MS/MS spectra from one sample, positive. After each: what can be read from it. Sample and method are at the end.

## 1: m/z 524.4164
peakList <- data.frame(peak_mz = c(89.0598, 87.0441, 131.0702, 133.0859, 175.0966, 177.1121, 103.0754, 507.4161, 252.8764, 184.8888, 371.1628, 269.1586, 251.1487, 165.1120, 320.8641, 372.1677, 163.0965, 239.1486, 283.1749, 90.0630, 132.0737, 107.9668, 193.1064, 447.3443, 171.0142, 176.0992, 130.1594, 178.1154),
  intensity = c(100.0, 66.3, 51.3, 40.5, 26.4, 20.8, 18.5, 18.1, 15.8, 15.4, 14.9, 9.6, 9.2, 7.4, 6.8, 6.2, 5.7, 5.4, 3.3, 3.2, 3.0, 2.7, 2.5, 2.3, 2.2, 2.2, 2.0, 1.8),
  annotation = c(NA, "C4H7O2+", "C6H11O3+", NA, "C8H15O4+", NA, "C5H11O2+", NA, NA, NA, NA, "C11H25O7+", "C11H23O6+", "C7H17O4+", NA, NA, "C7H15O4+", "C10H23O6+", NA, NA, NA, NA, NA, NA, NA, NA, NA, NA))
Annotation: Tentative composition C27H58NO8+. Confidence 0.60. Observed at 11.4 min.
Structure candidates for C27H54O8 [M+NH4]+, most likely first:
- CCCCCCCCCCCCCOCCOCCOCCOCCOCCOCCOC(C)=O, p=10%
- CCCCCCCCCCCCCOCCOCCOCCOCCOCCOCCC(=O)OC, p=4%
- other, p=86%

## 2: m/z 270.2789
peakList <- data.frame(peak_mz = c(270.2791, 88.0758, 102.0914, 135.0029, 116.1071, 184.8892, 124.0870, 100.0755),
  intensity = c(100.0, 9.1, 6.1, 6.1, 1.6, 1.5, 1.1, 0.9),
  annotation = c("C17H36NO+ (precursor)", "C4H10NO+", "C5H12NO+", NA, "C6H14NO+", NA, NA, "C5H10NO+"))
Annotation: Ion C17H36NO+, likely [M+H]+ of C17H35NO; structure open. Confidence 0.81. Observed at 11.4 min.

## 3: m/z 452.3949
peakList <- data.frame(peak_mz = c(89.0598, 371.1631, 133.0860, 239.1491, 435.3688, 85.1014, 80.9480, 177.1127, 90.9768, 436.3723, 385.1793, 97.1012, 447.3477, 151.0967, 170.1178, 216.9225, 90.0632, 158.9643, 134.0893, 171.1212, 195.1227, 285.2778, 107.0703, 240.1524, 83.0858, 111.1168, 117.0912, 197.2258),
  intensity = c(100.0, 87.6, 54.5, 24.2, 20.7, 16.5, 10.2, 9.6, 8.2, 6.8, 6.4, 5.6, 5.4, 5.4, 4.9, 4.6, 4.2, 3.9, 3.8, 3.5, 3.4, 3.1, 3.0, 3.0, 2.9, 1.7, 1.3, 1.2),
  annotation = c(NA, NA, NA, "C10H23O6+", "C24H51O6+", "C6H13+", NA, NA, NA, NA, NA, "C7H13+", NA, "C6H15O4+", "C9H16NO2+", NA, NA, NA, NA, NA, NA, NA, NA, NA, NA, NA, NA, NA))
Annotation: [M+NH4]+ of C24H50O6; a weak lead is CCCCCCCCCCCCCCOCCOCCOCCOCCOCCO or something close to it. Likely class: Organooxygen compounds. Confidence 0.63. Observed at 11.4 min.
Structure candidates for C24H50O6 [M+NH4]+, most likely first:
- CCCCCCCCCCCCCCOCCOCCOCCOCCOCCO, p=63%
- other, p=37%

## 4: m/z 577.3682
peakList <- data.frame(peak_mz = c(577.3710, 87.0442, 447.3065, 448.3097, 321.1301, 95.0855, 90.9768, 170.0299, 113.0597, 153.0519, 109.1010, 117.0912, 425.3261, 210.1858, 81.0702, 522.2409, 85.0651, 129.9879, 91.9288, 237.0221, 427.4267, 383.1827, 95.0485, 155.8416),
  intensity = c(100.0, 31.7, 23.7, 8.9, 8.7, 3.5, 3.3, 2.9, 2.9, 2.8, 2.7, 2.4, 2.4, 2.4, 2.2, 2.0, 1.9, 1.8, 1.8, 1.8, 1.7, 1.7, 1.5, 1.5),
  annotation = c("C31H54NaO8+ (precursor)", "C4H7O2+", "C25H44NaO5+", NA, "C15H22NaO6+", "C7H11+", NA, NA, "C6H9O2+", "C6H10NaO3+", "C8H13+", "C6H13O2+", "C25H45O5+", NA, "C6H9+", NA, "C5H9O+", NA, NA, NA, NA, NA, "C6H7O+", NA))
Annotation: Tentative composition C31H54NaO8+. Observed at 11.6 min.

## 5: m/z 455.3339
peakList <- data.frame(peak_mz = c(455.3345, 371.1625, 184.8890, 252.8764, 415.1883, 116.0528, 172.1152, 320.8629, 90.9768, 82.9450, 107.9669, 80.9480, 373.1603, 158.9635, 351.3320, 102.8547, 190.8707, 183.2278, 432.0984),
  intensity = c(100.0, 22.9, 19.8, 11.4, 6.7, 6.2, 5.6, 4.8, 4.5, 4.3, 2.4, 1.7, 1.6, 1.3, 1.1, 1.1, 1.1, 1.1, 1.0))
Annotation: Composition C24H48NaO6+; not identified further. This ion alone may not settle the call. Observed at 11.5 min.

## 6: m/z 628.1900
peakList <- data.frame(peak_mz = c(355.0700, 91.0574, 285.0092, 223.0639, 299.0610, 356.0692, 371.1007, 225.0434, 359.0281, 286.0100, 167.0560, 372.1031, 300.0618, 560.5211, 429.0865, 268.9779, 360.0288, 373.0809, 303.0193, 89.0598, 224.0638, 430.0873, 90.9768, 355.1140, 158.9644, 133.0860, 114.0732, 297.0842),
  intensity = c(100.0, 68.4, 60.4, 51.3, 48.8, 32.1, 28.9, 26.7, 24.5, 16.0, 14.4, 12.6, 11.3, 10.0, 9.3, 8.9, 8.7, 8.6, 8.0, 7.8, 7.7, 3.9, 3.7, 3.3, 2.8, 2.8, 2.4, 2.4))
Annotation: Likely siloxane background ion. Confidence 0.95. Observed at 11.5 min.

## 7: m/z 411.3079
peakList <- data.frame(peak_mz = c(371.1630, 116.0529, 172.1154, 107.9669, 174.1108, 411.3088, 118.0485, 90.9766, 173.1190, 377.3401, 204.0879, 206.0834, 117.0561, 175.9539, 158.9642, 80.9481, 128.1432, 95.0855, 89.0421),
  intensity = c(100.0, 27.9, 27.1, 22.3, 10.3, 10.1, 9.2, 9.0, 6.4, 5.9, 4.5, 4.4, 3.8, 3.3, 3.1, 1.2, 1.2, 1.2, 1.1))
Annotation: Tentative composition C22H44NaO5+. This ion alone may not settle the call. Much of the strong signal is not assigned to this ion. Observed at 11.5 min.

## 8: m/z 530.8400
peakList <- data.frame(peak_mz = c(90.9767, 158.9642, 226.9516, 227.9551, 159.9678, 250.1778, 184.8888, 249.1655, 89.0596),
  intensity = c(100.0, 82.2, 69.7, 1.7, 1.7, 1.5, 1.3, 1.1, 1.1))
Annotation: Likely salt cluster ion: C5H9O12Cl2Na7K+. Confidence 0.85. Observed at 11.4 min.

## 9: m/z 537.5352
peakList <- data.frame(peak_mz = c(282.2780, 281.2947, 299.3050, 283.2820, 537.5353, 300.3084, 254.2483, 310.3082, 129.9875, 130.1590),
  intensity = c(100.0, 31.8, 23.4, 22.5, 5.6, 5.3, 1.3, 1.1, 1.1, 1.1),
  annotation = c("C18H36NO+", "C18H37N2+", "C18H39N2O+", NA, "C34H69N2O2+ (precursor)", NA, NA, NA, NA, NA))
Annotation: [M+H]+ of C34H68N2O2; a weak lead is N-[2-(hexadecanoylamino)ethyl]hexadecanamide, CCCCCCCCCCCCCCCC(=O)NCCNC(=O)CCCCCCCCCCCCCCC or something close to it. Likely class: Fatty Acyls. Confidence 0.68. Observed at 11.5 min.
Structure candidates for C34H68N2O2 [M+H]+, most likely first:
- N-[2-(hexadecanoylamino)ethyl]hexadecanamide, CCCCCCCCCCCCCCCC(=O)NCCNC(=O)CCCCCCCCCCCCCCC, p=68%
- other, p=32%

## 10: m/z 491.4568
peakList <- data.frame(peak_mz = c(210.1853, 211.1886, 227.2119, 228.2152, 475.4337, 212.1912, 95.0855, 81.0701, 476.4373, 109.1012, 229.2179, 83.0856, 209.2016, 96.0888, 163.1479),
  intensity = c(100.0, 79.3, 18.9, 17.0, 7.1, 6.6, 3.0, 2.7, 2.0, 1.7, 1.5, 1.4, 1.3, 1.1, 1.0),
  annotation = c("C13H24NO+", NA, "C13H27N2O+", NA, NA, NA, NA, NA, NA, NA, NA, NA, NA, NA, NA))
Annotation: Ion C31H59N2O2+, likely [M+H]+ of C31H58N2O2; structure open. Confidence 0.71. Observed at 11.6 min.

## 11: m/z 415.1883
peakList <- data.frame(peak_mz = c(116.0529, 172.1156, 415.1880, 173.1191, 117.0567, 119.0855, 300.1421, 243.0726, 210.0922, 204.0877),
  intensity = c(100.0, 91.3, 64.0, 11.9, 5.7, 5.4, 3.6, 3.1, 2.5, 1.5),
  annotation = c("C5H10NS+", "C9H18NS+", "C18H36N2NaOS3+ (precursor)", NA, NA, "C9H11+", NA, NA, NA, NA))
Annotation: Ion C18H36N2NaOS3+, likely [M+Na]+ of C18H36N2OS3; structure open. This ion alone may not settle the call. Confidence 0.70. Observed at 11.4 min.

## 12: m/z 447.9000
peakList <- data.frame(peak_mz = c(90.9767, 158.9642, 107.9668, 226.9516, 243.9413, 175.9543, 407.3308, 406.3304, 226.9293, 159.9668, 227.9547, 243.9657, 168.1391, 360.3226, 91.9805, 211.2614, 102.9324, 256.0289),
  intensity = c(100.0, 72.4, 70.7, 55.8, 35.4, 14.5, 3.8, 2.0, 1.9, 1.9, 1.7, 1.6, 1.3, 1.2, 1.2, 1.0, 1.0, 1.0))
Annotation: Likely inorganic or metal-containing ion. Confidence 0.80. Observed at 11.5 min.

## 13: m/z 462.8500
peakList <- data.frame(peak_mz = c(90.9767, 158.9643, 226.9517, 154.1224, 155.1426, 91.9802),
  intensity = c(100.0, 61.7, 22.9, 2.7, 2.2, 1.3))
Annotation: Likely salt cluster ion: C4H8O10Cl2Na6K+. Confidence 0.87. Observed at 11.4 min.

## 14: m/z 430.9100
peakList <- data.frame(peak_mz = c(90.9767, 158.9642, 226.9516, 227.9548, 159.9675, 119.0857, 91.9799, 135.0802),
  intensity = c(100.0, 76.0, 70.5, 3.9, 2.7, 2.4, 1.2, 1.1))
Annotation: Likely inorganic or metal-containing ion. Confidence 0.80. Observed at 11.5 min.

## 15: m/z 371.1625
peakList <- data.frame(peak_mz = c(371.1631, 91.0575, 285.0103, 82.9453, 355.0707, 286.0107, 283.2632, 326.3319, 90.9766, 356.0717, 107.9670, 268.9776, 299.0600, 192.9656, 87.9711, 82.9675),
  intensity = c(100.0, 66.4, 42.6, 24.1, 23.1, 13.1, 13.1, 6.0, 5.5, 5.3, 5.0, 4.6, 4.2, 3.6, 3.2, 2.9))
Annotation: Likely metal adduct ion. Confidence 0.61. Observed at 11.5 min.

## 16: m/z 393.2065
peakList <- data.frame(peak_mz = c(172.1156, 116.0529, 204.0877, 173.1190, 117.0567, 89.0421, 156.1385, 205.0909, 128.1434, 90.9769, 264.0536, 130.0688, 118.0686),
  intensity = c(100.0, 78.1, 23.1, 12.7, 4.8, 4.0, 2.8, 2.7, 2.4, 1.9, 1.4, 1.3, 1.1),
  annotation = c("C9H18NS+", "C5H10NS+", "C9H18NS2+", NA, NA, NA, NA, NA, NA, NA, NA, NA, NA))
Annotation: Ion C18H37N2OS3+, likely [M+H]+ of C18H36N2OS3; structure open. Confidence 0.75. Observed at 11.4 min.
Structure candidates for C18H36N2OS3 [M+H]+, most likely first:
- CCCCN(CCCC)C(=O)SSC(=S)N(CCCC)CCCC (in silico), p=10%
- CCCCN(CCCC)C(=S)S(=O)C(=S)N(CCCC)CCCC (in silico), p=5%
- other, p=85%

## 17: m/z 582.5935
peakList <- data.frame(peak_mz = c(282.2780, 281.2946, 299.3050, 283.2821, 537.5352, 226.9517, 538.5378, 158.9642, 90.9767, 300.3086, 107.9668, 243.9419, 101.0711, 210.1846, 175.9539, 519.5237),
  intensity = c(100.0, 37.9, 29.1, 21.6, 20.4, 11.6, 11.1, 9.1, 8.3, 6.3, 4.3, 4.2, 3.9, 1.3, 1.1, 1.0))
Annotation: Tentative composition C36H76N3O2+. Observed at 11.5 min.

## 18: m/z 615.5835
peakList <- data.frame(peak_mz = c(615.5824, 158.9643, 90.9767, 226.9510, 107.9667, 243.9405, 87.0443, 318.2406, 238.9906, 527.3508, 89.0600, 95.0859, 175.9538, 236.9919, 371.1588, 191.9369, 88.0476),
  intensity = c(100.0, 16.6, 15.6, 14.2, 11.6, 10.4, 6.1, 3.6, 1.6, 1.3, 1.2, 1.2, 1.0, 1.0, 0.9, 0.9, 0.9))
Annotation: Likely inorganic or metal-containing ion. Confidence 0.80. Observed at 11.4 min.

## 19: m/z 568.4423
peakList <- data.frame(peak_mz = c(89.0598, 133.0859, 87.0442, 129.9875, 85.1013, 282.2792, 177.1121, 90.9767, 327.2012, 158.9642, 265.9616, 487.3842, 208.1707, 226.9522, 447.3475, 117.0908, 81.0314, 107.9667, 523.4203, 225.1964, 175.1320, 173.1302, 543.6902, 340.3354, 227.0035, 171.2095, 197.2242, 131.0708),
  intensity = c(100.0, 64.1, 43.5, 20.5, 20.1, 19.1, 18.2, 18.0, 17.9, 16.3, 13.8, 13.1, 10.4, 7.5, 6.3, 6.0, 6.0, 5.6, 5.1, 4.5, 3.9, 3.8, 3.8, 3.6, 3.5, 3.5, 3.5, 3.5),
  annotation = c("C4H9O2+", "C6H13O3+", "C4H7O2+", NA, "C6H13+", "C18H36NO+", "C8H17O4+", NA, "C14H31O8+", NA, NA, NA, NA, NA, NA, "C6H13O2+", NA, NA, "C28H59O8+", NA, NA, NA, NA, NA, NA, NA, NA, NA))
Annotation: Tentative composition C29H62NO9+. Confidence 0.68. Observed at 11.5 min.

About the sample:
MS platform: Q Exactive
Run type: blank
Method: positive mode
Dataset: Marine DOM Hawaii K-Bay Survey
MassIVE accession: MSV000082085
